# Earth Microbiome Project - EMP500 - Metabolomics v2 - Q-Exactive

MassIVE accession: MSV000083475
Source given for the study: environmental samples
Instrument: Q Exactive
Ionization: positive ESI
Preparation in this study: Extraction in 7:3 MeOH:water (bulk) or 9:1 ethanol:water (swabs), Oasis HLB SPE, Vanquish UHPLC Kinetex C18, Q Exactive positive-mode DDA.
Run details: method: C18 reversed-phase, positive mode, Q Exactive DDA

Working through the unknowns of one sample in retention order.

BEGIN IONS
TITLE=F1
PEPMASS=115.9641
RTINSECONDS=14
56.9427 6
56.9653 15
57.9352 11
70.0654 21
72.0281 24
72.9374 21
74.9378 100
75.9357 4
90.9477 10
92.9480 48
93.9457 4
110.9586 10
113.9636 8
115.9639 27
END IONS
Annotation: Likely nickel adduct ion: NiC2H4NO+. (p = 0.77)

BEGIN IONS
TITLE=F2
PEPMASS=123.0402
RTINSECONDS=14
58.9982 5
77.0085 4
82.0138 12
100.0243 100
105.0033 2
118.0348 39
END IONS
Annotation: Likely magnesium adduct ion: MgC4H7N2O+. (p = 0.89)

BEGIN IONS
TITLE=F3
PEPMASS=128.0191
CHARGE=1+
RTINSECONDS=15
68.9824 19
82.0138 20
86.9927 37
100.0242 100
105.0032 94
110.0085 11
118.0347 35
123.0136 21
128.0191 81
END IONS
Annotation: Likely magnesium adduct ion: MgC3H6NO3+. (p = 0.73)

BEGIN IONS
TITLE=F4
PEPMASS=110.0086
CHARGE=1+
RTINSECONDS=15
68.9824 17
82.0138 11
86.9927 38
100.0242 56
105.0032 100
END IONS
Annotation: Likely magnesium adduct ion: MgC3H4NO2+. (p = 0.97)

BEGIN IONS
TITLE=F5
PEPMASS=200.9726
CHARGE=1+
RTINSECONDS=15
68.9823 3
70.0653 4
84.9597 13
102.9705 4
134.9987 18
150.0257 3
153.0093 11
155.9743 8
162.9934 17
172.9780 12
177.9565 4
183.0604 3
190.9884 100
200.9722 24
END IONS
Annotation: Likely calcium adduct ion: CaC8H3NO3+. (p = 0.93)

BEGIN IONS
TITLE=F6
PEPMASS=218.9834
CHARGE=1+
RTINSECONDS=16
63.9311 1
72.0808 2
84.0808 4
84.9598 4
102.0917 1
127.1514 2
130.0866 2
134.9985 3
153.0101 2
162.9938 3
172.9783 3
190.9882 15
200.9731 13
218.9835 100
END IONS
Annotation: Likely inorganic or metal-containing ion. A better scan would help confirm this. (p = 0.78)

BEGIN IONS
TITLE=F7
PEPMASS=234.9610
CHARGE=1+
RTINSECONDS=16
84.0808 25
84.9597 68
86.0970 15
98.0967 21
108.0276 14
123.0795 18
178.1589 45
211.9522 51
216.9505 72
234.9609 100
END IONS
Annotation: Likely inorganic or metal-containing ion. A better scan would help confirm this. (p = 0.78)

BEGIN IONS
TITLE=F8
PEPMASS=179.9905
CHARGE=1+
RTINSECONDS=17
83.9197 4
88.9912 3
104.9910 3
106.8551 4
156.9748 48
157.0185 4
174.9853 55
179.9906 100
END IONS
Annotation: Likely inorganic or metal-containing ion. A better scan would help confirm this. (p = 0.78)

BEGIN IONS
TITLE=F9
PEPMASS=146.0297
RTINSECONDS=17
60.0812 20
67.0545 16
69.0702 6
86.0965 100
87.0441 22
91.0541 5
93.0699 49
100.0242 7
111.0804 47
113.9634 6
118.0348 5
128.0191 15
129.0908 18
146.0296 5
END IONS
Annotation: Likely magnesium adduct ion: MgC3H8NO4+. A better scan would help confirm this. (p = 0.94)

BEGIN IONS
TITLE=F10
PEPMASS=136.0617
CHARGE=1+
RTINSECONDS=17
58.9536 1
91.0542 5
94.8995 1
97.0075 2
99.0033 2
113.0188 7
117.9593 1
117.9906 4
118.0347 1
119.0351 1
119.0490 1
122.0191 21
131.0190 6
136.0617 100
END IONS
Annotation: The ion is C5H6N5+.

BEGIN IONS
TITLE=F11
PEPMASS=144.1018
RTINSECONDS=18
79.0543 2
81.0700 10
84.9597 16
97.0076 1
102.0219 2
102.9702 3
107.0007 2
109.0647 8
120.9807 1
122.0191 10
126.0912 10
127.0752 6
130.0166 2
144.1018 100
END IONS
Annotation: The ion is C7H14NO2+. (p = 0.99).
Peak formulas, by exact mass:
79.0543 C6H7+
81.0700 C6H9+
109.0647 C7H9O+
127.0752 C7H11O2+
144.1018 precursor

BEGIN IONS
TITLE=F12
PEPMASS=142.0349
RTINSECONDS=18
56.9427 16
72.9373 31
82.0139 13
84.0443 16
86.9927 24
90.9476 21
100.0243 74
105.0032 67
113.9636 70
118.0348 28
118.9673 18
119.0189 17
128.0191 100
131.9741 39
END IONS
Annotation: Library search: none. No formula scored well. Precursor loses C2H2O to 100.0243, C2H4O2 to 82.0139.

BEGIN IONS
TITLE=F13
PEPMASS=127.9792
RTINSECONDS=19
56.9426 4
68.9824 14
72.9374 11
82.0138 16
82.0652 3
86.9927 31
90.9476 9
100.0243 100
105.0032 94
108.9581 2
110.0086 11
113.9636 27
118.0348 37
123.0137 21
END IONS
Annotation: Likely inorganic or metal-containing ion. A better scan would help confirm this. (p = 0.78)

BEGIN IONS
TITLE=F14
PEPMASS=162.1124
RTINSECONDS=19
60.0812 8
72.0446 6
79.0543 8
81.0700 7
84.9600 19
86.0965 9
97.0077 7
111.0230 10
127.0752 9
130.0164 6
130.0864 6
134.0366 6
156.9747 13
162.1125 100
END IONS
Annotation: Best ion formula, uncertain: C7H16NO3+. (p = 0.88).
Peak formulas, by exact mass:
60.0812 C3H10N+
72.0446 C3H6NO+
79.0543 C6H7+
81.0700 C6H9+
86.0965 C5H12N+
127.0752 C7H11O2+
130.0864 C6H12NO2+
162.1125 precursor

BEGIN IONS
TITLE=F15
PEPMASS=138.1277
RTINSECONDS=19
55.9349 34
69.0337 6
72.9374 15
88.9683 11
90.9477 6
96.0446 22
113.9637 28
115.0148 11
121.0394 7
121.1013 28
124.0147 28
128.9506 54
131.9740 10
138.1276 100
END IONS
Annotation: Best ion formula, uncertain: C9H16N+. Some main peaks are unassigned, so the spectrum may be mixed.

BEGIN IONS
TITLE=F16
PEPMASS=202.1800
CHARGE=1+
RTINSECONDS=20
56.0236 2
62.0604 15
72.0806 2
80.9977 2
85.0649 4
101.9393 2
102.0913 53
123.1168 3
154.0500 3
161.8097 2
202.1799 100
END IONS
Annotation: Likely 4-Hydroxy-1-(2-hydroxyethyl)-2,2,6,6-tetramethylpiperidine, CC1(C)CC(O)CC(C)(C)N1CCO (C11H23NO2, [M+H]+). Likely class: Piperidines. (p = 0.78).
Peak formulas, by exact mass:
62.0604 C2H8NO+
85.0649 C5H9O+
102.0913 C5H12NO+
123.1168 C9H15+
202.1799 precursor
Possible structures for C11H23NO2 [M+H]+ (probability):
4-Hydroxy-1-(2-hydroxyethyl)-2,2,6,6-tetramethylpiperidine, CC1(C)CC(O)CC(C)(C)N1CCO (0.78)
1-(2-hydroxyethyl)-2,2,5,6-tetramethylpiperidin-4-ol, CC1C(O)CC(C)(C)N(CCO)C1C (0.04)
1-(2-hydroxyethyl)-2,2,5,5-tetramethylpiperidin-4-ol, CC1(C)CN(CCO)C(C)(C)CC1O (0.04)
something else (0.14)

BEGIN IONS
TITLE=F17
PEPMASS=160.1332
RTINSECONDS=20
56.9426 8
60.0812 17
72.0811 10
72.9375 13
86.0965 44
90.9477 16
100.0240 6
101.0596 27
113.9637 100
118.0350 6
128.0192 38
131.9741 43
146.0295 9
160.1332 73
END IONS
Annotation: Best ion formula, uncertain: C8H18NO2+. Some main peaks are unassigned, so the spectrum may be mixed.

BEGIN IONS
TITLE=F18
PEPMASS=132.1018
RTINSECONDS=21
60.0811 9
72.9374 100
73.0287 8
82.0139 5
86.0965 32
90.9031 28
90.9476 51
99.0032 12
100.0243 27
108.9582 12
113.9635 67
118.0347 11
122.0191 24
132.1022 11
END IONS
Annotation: The ion is C6H14NO2+. Some main peaks are unassigned, so the spectrum may be mixed.

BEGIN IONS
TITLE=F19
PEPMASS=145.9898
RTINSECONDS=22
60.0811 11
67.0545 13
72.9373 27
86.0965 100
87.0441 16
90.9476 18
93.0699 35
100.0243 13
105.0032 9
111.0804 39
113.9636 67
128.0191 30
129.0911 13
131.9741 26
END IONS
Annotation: Likely iron adduct ion: FeC3H8NO2+. (p = 0.96)

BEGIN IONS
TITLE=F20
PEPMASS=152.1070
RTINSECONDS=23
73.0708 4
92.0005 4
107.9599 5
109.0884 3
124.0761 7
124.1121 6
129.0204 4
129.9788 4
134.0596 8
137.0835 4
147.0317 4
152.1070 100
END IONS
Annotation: Ion C9H14NO+, likely [M+H]+ of C9H13NO; structure open.

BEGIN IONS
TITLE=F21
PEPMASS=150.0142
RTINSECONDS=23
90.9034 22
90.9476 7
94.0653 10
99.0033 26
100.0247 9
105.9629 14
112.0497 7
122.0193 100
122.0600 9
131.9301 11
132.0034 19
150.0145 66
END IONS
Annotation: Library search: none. No formula scored well. Precursor loses H2O to 132.0034, CO to 122.0193.

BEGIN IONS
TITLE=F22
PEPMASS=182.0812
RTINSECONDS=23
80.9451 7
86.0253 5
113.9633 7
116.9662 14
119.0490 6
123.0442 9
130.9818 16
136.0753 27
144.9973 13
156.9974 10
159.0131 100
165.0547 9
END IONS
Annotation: The ion is C9H12NO3+. A better scan would help confirm this. Some main peaks are unassigned, so the spectrum may be mixed.

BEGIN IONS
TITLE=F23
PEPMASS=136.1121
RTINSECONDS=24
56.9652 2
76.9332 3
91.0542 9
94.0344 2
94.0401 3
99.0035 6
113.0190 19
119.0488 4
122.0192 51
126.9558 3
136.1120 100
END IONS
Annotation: The ion is C9H14N+.

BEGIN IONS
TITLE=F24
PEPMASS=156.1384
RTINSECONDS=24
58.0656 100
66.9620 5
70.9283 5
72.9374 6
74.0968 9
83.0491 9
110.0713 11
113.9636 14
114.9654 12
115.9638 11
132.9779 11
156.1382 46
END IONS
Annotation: Likely Triacetonamine, CC1(C)CC(=O)CC(C)(C)N1 (C9H17NO, [M+H]+). Likely class: Piperidines. (p = 0.84).
Peak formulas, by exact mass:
58.0656 C3H8N+
74.0968 C4H12N+
83.0491 C5H7O+
156.1382 precursor
Possible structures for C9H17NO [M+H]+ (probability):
Triacetonamine, CC1(C)CC(=O)CC(C)(C)N1 (0.84)
something else (0.16)

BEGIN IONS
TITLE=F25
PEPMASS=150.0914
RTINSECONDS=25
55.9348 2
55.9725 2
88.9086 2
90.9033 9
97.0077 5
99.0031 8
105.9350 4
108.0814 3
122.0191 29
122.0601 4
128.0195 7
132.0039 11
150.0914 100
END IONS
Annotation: Best ion formula, uncertain: C9H12NO+.

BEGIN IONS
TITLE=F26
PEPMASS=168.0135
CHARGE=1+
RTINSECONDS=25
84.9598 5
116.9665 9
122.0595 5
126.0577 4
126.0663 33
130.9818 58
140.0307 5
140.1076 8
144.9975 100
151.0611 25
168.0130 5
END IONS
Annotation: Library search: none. No formula scored well.

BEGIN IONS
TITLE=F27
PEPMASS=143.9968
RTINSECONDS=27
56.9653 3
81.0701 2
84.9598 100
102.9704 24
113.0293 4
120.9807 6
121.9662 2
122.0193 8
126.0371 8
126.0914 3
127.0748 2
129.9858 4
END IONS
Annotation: Likely inorganic or metal-containing ion. (p = 0.80)

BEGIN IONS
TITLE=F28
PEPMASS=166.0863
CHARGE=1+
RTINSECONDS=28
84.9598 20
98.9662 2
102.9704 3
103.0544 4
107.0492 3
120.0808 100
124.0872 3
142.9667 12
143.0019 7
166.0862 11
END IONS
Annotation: Ion C9H12NO2+, likely [M+H]+ of C9H11NO2; structure open. A better scan would help confirm this. (p = 0.91).
Peak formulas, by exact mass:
120.0808 C8H10N+
166.0862 precursor
Possible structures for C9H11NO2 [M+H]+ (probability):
Phenylalanine, NC(Cc1ccccc1)C(=O)O (0.19)
something else (0.81)

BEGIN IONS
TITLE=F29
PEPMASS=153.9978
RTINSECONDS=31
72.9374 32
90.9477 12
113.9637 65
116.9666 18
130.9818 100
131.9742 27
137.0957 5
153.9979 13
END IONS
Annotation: Likely inorganic or metal-containing ion. (p = 0.80)
